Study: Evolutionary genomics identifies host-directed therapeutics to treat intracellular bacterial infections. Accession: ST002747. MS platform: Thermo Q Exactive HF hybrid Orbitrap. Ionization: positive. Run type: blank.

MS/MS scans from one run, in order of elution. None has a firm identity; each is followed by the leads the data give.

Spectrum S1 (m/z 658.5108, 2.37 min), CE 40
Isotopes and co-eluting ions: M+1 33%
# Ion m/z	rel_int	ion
57.071	0.30	C4H9+
64.925	0.17
71.086	0.22	C5H11+
89.061	1.00	C4H9O2+
106.935	0.19
133.086	0.72	C6H13O3+
137.836	0.19
301.789	0.39
459.278	0.31
529.016	0.19
Tentatively C13-Alcohol-10-ethoxylate, CCCCCCCCCCCCCOCCOCCOCCOCCOCCOCCOCCOCCOCCOCCO or a related isomer (C33H68O11, [M+NH4]+). Likely class: Organooxygen compounds. This scan alone may not settle the call.
Possible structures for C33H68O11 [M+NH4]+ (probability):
C13-Alcohol-10-ethoxylate, CCCCCCCCCCCCCOCCOCCOCCOCCOCCOCCOCCOCCOCCOCCO: 0.34
CC(C)CCCCCCCCCCOCCOCCOCCOCCOCCOCCOCCOCCOCCOCCO: 0.03
something else: 0.63

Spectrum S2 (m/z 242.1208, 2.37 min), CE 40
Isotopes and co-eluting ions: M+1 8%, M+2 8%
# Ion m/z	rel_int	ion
54.992	0.04
93.058	0.08	C6H7N+•
106.066	0.70	C7H8N+ (C5H12O2S lost)
158.947	0.05
214.090	0.08
242.121	1.00	C12H20NO2S+ (precursor)
C12H20NO2S+; most likely C12H19NO2S as [M+H]+. No structure assigned. Likely class: Benzene and substituted derivatives. This scan alone may not settle the call.

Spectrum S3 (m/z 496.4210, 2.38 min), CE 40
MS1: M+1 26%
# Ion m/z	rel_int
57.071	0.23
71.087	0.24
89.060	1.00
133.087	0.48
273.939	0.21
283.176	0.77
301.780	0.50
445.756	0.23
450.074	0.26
Tentatively 3,6,9,12,15,18-Hexaoxadotriacontan-1-ol, CCCCCCCCCCCCCCOCCOCCOCCOCCOCCOCCO or a related isomer (C26H54O7, [M+NH4]+).

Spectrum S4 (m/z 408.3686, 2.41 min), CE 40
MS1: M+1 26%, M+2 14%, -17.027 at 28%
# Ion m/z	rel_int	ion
57.071	0.69	C4H9+
89.061	0.70
100.919	0.32
127.016	0.90
133.087	0.44
171.859	0.41
195.123	1.00	C8H19O5+
301.798	0.85
Tentative composition C22H50NO5+.
Possible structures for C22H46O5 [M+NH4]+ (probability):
2-[2-[2-(2-tetradecoxyethoxy)ethoxy]ethoxy]ethanol, CCCCCCCCCCCCCCOCCOCCOCCOCCO: 0.44
something else: 0.56

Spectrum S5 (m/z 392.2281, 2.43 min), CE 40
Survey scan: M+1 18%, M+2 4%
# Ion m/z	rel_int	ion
69.034	0.14	C4H5O+
113.060	1.00	C6H9O2+
301.803	0.05
Tentatively C=C(C)C(=O)OCCOCCOCCOCCOCCOC(=O)C(=C)C or a related isomer (C18H30O8, [M+NH4]+).
Possible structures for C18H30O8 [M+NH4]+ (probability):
C=C(C)C(=O)OCCOCCOCCOCCOCCOC(=O)C(=C)C: 0.37
something else: 0.63

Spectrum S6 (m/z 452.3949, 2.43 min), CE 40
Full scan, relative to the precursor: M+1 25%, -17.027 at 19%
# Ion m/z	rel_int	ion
57.071	0.33	C4H9+
80.005	0.14
85.102	0.20	C6H13+
89.060	0.91
133.086	0.39
193.801	0.16
239.150	1.00	C10H23O6+
301.793	0.36
Likely CCCCCCCCCCCCCCOCCOCCOCCOCCOCCO or a close isomer (C24H50O6, [M+NH4]+). Likely class: Organooxygen compounds.
Possible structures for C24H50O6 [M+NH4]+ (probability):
CCCCCCCCCCCCCCOCCOCCOCCOCCOCCO: 0.72
something else: 0.28

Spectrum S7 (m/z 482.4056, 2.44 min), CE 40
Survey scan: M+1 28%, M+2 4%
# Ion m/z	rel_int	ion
57.071	0.22	C4H9+
65.972	0.09
71.087	0.13	C5H11+
89.061	1.00
133.086	0.50
177.113	0.22
246.764	0.08
283.175	0.73
301.788	0.20
465.381	0.14	C25H53O7+ (NH3 lost)
C25H56NO7+; most likely C25H52O7 as [M+NH4]+. No structure assigned. Likely class: Organooxygen compounds.
Possible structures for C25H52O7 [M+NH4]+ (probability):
CCCCCCCCCCCCCOCCOCCOCCOCCOCCOCCO: 0.28
CCCCCCCCCCCC(C)OCCOCCOCCOCCOCCOCCO (in silico): 0.06
something else: 0.66

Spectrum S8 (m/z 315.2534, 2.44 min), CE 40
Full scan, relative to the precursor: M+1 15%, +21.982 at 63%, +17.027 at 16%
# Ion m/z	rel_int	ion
55.055	0.22	C4H7+
69.071	0.30	C5H9+
81.071	0.25	C6H9+
121.102	0.67	C9H13+ (C9H22O4 lost)
139.113	0.59	C9H15O+ (C9H20O3 lost)
185.117	0.23
203.129	1.00	C10H19O4+ (C8H16 lost)
225.949	0.20
259.191	0.50
301.797	0.19
[M+H]+ of C18H34O4; best candidate, uncertain: Dibutyl sebacate, CCCCOC(=O)CCCCCCCCC(=O)OCCCC. Likely class: Fatty Acyls.
Possible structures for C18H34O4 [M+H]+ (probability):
Dibutyl sebacate, CCCCOC(=O)CCCCCCCCC(=O)OCCCC: 0.68
1-O-butyl 10-O-(2-methylpropyl) decanedioate, CCCCOC(=O)CCCCCCCCC(=O)OCC(C)C: 0.04
something else: 0.28

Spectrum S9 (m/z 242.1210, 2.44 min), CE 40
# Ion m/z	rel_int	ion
93.058	0.06	C6H7N+•
106.066	0.57	C7H8N+ (C5H12O2S lost)
110.886	0.03
140.896	0.04
196.079	0.07
242.121	1.00	C12H20NO2S+ (precursor)
Tentative composition C12H20NO2S+. Likely class: Benzene and substituted derivatives. This scan alone may not settle the call.

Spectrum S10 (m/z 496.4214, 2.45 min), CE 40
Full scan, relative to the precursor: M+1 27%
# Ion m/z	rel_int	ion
57.071	0.22	C4H9+
74.100	0.17
89.061	1.00
96.022	0.21	C5H4O2+•
133.087	0.69
283.177	0.89	C12H27O7+
301.799	0.40
C26H58NO7+; most likely C26H54O7 as [M+NH4]+. No structure assigned.
Possible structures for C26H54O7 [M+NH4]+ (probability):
3,6,9,12,15,18-Hexaoxadotriacontan-1-ol, CCCCCCCCCCCCCCOCCOCCOCCOCCOCCOCCO: 0.30
CCCCCCCCCCCCC(C)OCCOCCOCCOCCOCCOCCO (in silico): 0.07
something else: 0.63

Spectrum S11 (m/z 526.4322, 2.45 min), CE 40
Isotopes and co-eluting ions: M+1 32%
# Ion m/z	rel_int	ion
57.071	0.22	C4H9+
89.061	1.00
102.128	0.85
132.937	0.15
133.086	0.58
301.803	0.43
327.202	0.46
396.681	0.15
404.111	0.15
Composition C27H60NO8+; not identified further. This scan alone may not settle the call.

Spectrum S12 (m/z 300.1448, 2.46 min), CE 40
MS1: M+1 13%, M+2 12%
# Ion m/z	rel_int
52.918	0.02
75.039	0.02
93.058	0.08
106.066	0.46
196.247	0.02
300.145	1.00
Fragments with one fitting formula: 106.066 C7H8N+. Formula candidates: C14H22NO6+ (score 0.41, explains 68%).

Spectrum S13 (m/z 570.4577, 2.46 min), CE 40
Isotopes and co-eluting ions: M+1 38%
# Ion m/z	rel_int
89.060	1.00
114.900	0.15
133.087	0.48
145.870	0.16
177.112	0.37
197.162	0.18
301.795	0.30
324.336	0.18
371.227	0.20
Composition C29H64NO9+; not identified further. This scan alone may not settle the call.

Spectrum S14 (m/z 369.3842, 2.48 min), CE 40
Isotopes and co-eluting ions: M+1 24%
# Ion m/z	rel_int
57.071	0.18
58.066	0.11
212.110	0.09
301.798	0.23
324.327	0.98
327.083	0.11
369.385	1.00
Composition C23H49N2O+; not identified further.

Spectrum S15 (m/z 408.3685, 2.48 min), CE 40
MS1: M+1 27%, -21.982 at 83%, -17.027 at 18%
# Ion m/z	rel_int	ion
57.071	0.33	C4H9+
75.909	0.27
89.061	0.81
133.086	0.33
146.097	0.30
161.161	0.31
195.124	1.00	C8H19O5+
301.776	0.45
301.810	0.31
303.985	0.34
Tentative composition C22H50NO5+.
Possible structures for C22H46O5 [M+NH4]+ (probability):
2-[2-[2-(2-tetradecoxyethoxy)ethoxy]ethoxy]ethanol, CCCCCCCCCCCCCCOCCOCCOCCOCCO: 0.46
something else: 0.54
